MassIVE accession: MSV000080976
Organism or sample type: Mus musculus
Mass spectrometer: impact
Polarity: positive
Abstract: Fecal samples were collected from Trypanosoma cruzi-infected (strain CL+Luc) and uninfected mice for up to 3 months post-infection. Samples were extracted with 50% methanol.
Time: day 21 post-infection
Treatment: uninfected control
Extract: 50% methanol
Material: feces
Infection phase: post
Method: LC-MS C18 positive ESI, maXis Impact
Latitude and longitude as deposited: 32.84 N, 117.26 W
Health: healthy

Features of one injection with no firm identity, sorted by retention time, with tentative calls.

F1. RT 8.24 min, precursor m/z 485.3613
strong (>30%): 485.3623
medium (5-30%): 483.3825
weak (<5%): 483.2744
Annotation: Composition C29H50NaO4+; not identified further. Another ion of the same compound would help confirm this.

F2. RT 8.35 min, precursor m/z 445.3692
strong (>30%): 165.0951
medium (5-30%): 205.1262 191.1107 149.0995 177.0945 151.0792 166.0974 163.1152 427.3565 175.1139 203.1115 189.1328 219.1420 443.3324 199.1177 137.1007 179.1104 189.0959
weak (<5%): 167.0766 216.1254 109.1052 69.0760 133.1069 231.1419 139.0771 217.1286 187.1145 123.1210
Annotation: Composition C29H49O3+; not identified further. A better scan would help confirm this. Some main peaks are unassigned, so the spectrum may be mixed.

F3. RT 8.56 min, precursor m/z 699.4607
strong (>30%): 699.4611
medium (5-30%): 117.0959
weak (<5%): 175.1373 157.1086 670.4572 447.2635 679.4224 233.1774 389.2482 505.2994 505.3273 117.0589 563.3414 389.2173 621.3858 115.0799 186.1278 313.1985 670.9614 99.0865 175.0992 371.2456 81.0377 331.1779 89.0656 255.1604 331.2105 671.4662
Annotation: Precursor loses CO to 671.4662.
